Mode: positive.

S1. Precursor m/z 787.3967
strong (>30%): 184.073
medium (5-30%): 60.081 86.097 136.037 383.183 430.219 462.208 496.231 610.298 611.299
By mass alone: 86.097 C5H12N+, 60.081 C3H10N+. Elutes at 909 s.

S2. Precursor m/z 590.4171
strong (>30%): 67.055 [C5H7+] 69.070 [C5H9+] 81.070 [C6H9+] 83.086 [C6H11+] 95.086 [C7H11+] 97.065 [C6H9O+] 97.101 [C7H13+] 107.086 [C8H11+] 109.101 [C8H13+] 119.086 [C9H11+] 121.101 [C9H13+] 129.054 [C6H9O3+] 133.101 [C10H13+] 560.280
medium (5-30%): 57.071 [C4H9+] 91.055 [C7H7+] 93.070 [C7H9+] 418.406 [C28H52NO+ loss of C3H9O6P]
Tentatively the lipid LPE 26:2 (C31H60NO7P, [M+H]+). Elutes at 911 s.

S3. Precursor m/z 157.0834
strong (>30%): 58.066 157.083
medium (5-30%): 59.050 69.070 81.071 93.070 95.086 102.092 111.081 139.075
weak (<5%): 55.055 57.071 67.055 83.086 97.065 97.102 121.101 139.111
Tentative composition C6H14NaO3+. The call may need more than this one scan. Elutes at 908 s.

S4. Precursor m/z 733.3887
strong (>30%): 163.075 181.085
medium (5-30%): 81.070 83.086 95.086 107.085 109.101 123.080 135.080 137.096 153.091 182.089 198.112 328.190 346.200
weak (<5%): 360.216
By mass alone: 109.101 C8H13+, 107.085 C8H11+, 95.086 C7H11+, 83.086 C6H11+, 81.070 C6H9+. Elutes at 912 s.

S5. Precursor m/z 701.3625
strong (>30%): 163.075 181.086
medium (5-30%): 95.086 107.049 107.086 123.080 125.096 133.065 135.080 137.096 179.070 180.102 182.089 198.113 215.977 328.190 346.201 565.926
By mass alone: 107.086 C8H11+, 95.086 C7H11+. Elutes at 912 s.

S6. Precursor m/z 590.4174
strong (>30%): 67.055 [C5H7+] 69.070 [C5H9+] 81.070 [C6H9+] 83.086 [C6H11+] 95.086 [C7H11+] 97.102 [C7H13+] 121.101 [C9H13+] 129.055 [C6H9O3+] 133.101 [C10H13+]
medium (5-30%): 57.071 [C4H9+] 93.070 [C7H9+] 97.065 [C6H9O+] 107.086 [C8H11+] 109.101 [C8H13+] 119.085 [C9H11+] 147.117 [C11H15+] 181.085 357.348
Likely formula C31H60NO7P ([M+H]+, ion C31H61NO7P+). Elutes at 905 s.

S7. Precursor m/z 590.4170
strong (>30%): 57.071 [C4H9+] 67.055 [C5H7+] 69.071 [C5H9+] 81.070 [C6H9+] 83.086 [C6H11+] 95.086 [C7H11+] 97.102 [C7H13+] 109.101 [C8H13+] 129.055 [C6H9O3+] 133.101 [C10H13+] 135.116 [C10H15+]
medium (5-30%): 57.034 [C3H5O+] 71.086 [C5H11+] 91.055 [C7H7+] 93.070 [C7H9+] 97.065 [C6H9O+] 119.085 [C9H11+] 121.101 [C9H13+]
Likely formula C31H60NO7P ([M+H]+, ion C31H61NO7P+). Elutes at 912 s.

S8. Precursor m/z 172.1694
strong (>30%): 172.169 [C10H22NO+ (precursor)]
medium (5-30%): 57.071 [C4H9+ loss of C6H13NO] 69.071 [C5H9+ loss of C5H13NO] 72.045 [C3H6NO+ loss of C7H16] 74.061 [C3H8NO+ loss of C7H14] 88.076 [C4H10NO+ loss of C6H12] 89.071 102.092 [C5H12NO+ loss of C5H10] 130.061 170.096
weak (<5%): 55.055 [C4H7+ loss of C6H15NO] 71.086 [C5H11+ loss of C5H11NO] 83.086 [C6H11+ loss of C4H11NO] 93.058 95.086 [C7H11+ loss of C3H11NO] 97.065 109.101 [C8H13+ loss of C2H9NO] 116.107 [C6H14NO+ loss of C4H8]
Likely formula C10H21NO ([M+H]+, ion C10H22NO+). Elutes at 906 s.
Chance of each structure for C10H21NO [M+H]+: Decanamide, CCCCCCCCCC(N)=O 32% | other 68%

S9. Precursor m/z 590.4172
strong (>30%): 67.055 [C5H7+] 71.086 [C5H11+] 81.070 [C6H9+] 83.086 [C6H11+] 95.086 [C7H11+] 109.101 [C8H13+] 121.101 [C9H13+] 129.055 [C6H9O3+] 133.101 [C10H13+]
medium (5-30%): 57.071 [C4H9+] 62.061 [C2H8NO+] 69.070 [C5H9+] 91.054 [C7H7+] 93.070 [C7H9+] 97.065 [C6H9O+] 97.101 [C7H13+] 119.086 [C9H11+] 161.132 [C12H17+]
Likely formula C31H60NO7P ([M+H]+, ion C31H61NO7P+). Likely class: Glycerophospholipids. Elutes at 910 s.

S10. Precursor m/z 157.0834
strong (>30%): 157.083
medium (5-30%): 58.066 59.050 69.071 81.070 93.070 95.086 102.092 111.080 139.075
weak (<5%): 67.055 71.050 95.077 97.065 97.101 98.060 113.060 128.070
By mass alone: 113.060 C6H9O2+, 98.060 C5H8NO+, 59.050 C3H7O+. Elutes at 910 s.

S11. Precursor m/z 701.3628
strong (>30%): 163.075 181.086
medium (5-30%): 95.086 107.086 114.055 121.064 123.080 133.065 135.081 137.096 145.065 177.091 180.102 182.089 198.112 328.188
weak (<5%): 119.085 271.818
By mass alone: 114.055 C5H8NO2+, 107.086 C8H11+, 95.086 C7H11+. Formula candidates: C37H53N2O11+ (score 0.11, explains 92%). Elutes at 909 s.

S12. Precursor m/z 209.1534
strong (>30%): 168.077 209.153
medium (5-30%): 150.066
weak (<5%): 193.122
Tentative composition C13H21O2+. The call may need more than this one scan. Some main peaks are unassigned, so the spectrum may be mixed. Elutes at 906 s.

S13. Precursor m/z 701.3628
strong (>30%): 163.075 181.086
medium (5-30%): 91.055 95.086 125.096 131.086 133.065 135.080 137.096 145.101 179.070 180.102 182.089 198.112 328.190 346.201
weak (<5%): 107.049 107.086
By mass alone: 131.086 C10H11+, 95.086 C7H11+, 91.055 C7H7+. Elutes at 908 s.

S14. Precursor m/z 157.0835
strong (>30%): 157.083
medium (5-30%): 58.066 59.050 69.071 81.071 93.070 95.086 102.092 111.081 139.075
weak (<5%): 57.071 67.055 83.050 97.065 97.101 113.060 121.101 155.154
By mass alone: 113.060 C6H9O2+, 83.050 C5H7O+, 59.050 C3H7O+, 57.071 C4H9+. Elutes at 909 s.

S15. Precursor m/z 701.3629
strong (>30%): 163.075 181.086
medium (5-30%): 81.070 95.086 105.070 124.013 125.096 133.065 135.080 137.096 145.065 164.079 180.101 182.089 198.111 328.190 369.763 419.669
By mass alone: 105.070 C8H9+, 95.086 C7H11+, 81.070 C6H9+. Elutes at 909 s.

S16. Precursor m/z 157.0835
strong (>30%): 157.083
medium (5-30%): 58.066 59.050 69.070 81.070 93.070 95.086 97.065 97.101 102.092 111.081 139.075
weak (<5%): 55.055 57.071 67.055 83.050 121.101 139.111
Tentative composition C6H14NaO3+. The call may need more than this one scan. Elutes at 905 s.

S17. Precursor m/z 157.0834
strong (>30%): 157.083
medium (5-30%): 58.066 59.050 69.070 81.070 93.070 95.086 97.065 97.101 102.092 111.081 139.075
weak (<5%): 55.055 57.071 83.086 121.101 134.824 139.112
Tentative composition C6H14NaO3+. The call may need more than this one scan. Elutes at 907 s.

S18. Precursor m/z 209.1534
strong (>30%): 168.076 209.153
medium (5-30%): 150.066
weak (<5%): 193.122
Tentative composition C13H21O2+. The call may need more than this one scan. Some main peaks are unassigned, so the spectrum may be mixed. Elutes at 908 s.

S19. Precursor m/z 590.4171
strong (>30%): 67.055 [C5H7+] 69.070 [C5H9+] 81.070 [C6H9+] 83.086 [C6H11+] 93.070 [C7H9+] 95.086 [C7H11+] 109.101 [C8H13+] 119.085 [C9H11+] 121.101 [C9H13+] 129.055 [C6H9O3+] 133.101 [C10H13+] 333.167 560.282
medium (5-30%): 57.071 [C4H9+] 62.061 [C2H8NO+] 71.086 [C5H11+] 91.054 [C7H7+] 97.065 [C6H9O+]
Tentatively the lipid LPE 26:2 (C31H60NO7P, [M+H]+). Elutes at 907 s.

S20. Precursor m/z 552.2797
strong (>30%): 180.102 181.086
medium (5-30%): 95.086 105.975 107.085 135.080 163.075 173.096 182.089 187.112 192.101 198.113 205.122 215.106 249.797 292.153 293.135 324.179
By mass alone: 107.085 C8H11+, 95.086 C7H11+. Elutes at 907 s.

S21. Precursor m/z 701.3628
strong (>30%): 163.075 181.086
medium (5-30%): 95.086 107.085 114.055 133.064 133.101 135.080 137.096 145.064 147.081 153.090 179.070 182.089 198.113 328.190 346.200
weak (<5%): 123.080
By mass alone: 133.101 C10H13+, 114.055 C5H8NO2+, 107.085 C8H11+, 95.086 C7H11+. Elutes at 908 s.

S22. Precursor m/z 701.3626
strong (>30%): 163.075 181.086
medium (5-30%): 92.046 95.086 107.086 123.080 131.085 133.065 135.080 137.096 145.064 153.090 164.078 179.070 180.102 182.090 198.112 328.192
By mass alone: 131.085 C10H11+, 107.086 C8H11+, 95.086 C7H11+. Elutes at 911 s.

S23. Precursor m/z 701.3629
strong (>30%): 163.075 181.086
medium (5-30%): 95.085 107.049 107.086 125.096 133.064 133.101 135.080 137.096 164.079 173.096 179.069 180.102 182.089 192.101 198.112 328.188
By mass alone: 133.101 C10H13+, 107.086 C8H11+, 107.049 C7H7O+, 95.085 C7H11+. Elutes at 910 s.

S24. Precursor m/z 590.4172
strong (>30%): 62.061 [C2H8NO+] 67.055 [C5H7+] 69.071 [C5H9+] 81.070 [C6H9+] 83.086 [C6H11+] 95.086 [C7H11+] 97.102 [C7H13+] 109.101 [C8H13+] 119.085 [C9H11+] 121.101 [C9H13+] 129.055 [C6H9O3+] 133.102 [C10H13+] 560.282
medium (5-30%): 57.071 [C4H9+] 85.102 [C6H13+] 93.070 [C7H9+] 107.086 [C8H11+] 406.182
Tentatively the lipid LPE 26:2 (C31H60NO7P, [M+H]+). Elutes at 909 s.

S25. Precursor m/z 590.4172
strong (>30%): 67.055 [C5H7+] 69.071 [C5H9+] 81.070 [C6H9+] 83.086 [C6H11+] 95.086 [C7H11+] 97.101 [C7H13+] 109.101 [C8H13+] 121.101 [C9H13+] 129.055 [C6H9O3+]
medium (5-30%): 55.055 [C4H7+] 57.071 [C4H9+] 71.086 [C5H11+] 91.055 [C7H7+] 93.070 [C7H9+] 97.065 [C6H9O+] 107.086 [C8H11+] 119.086 [C9H11+] 133.101 [C10H13+]
Likely formula C31H60NO7P ([M+H]+, ion C31H61NO7P+). Elutes at 911 s.

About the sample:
Instrument: Q Exactive
Preparation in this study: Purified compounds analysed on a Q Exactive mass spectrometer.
Run type: standard
Method: Q Exactive
Data set: Theonella swinhoei standards
